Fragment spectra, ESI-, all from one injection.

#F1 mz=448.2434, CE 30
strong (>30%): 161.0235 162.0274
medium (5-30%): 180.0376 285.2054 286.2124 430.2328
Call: Likely formula C25H36O7 ([M-H]-, ion C25H35O7-). The selected precursor is its M+1 isotope peak. Confidence 0.87. tR 333 s.

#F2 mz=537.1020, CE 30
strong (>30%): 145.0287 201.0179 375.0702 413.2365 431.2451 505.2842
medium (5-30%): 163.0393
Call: Ion formula C25H22NaO12-; adduct and structure open. Another ion of the same compound would help confirm this. The spectrum may be mixed. tR 334 s.

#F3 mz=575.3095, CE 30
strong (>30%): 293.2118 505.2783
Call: Tentatively the lipid MGMG 18:3;O (C27H46O10, [M+HCOO]-). This scan alone may not settle the call. Confidence 0.67. tR 335 s.
Peak formulas, by exact mass: 293.2118 C18H29O3-

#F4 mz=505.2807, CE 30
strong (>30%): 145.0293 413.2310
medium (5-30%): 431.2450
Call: Best ion formula, uncertain: C28H41O8-. This scan alone may not settle the call. Confidence 0.90. tR 335 s.
Peak formulas, by exact mass: 431.2450 C25H35O6- (loss of C3H6O2); 145.0293 C9H5O2-

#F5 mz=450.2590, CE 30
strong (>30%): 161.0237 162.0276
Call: Best ion formula, uncertain: C25H37O7-. The selected precursor is its M+1 isotope peak. Confidence 0.61. tR 336 s.

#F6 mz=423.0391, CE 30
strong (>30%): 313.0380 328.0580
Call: Likely formula C18H16O10S ([M-H]-, ion C18H15O10S-). Confidence 0.98. tR 336 s.
Peak formulas, by exact mass: 328.0580 C17H12O7-•
Possible structures for C18H16O10S [M-H]- (probability): 0.06 Mikanin 3-O-sulfate, COc1ccc(-c2oc3cc(OC)c(OC)c(O)c3c(=O)c2OS(=O)(=O)O)cc1; 0.04 Quercetin 7,3',4'-trimethyl ether 3-sulfate, COc1cc(O)c2c(=O)c(OS(=O)(=O)O)c(-c3ccc(OC)c(OC)c3)oc2c1; 0.04 COc1ccc(-c2oc3cc(OS(=O)(=O)O)c(OC)c(O)c3c(=O)c2OC)cc1 (in silico); 0.86 none of these

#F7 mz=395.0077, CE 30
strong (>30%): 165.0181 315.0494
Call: Likely formula C16H12O10S ([M-H]-, ion C16H11O10S-). tR 337 s.

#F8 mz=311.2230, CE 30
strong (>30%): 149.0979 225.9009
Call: Ion formula C18H31O4-; adduct and structure open. This scan alone may not settle the call. Confidence 0.97. tR 340 s.
Peak formulas, by exact mass: 149.0979 C10H13O-

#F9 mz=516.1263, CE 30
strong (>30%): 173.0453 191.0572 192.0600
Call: Best ion formula, uncertain: C25H23O12-. The selected precursor is its M+1 isotope peak. tR 340 s.

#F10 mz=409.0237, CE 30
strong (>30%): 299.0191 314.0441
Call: Likely formula C17H14O10S ([M-H]-, ion C17H13O10S-). Confidence 0.99. tR 341 s.
Peak formulas, by exact mass: 314.0441 C16H10O7-•

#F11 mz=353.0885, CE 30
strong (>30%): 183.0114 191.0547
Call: Ion formula C16H17O9-; adduct and structure open. This scan alone may not settle the call. Some main peaks are unassigned, so the spectrum may be mixed. tR 341 s.

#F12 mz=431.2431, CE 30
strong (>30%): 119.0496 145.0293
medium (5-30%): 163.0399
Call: Best ion formula, uncertain: C25H35O6-. Confidence 0.54. tR 343 s.
Peak formulas, by exact mass: 163.0399 C9H7O3-; 145.0293 C9H5O2-; 119.0496 C8H7O-

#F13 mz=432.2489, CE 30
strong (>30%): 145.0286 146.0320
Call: Ion formula C25H35O6-; adduct and structure open. The selected precursor is its M+1 isotope peak. Confidence 0.97. tR 344 s.

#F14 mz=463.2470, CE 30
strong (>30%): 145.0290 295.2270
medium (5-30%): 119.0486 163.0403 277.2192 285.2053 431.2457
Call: Unknown. The spectrum may be mixed. tR 347 s.

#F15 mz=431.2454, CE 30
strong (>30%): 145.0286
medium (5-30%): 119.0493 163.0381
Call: Ion formula C25H35O6-; adduct and structure open. This scan alone may not settle the call. Confidence 0.97. tR 352 s.
Peak formulas, by exact mass: 145.0286 C9H5O2-; 119.0493 C8H7O-

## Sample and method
Organism or sample type: Ipomoea batatas
Acquired on: Shimadzu LCMS-9030
Sample: extract: 80% methanol; strain: Atacama; method: reversed-phase C18, negative mode, Shimadzu LCMS-9030 qTOF; material: leaves; sample source: leaves Biological Replication; number: 3
Title: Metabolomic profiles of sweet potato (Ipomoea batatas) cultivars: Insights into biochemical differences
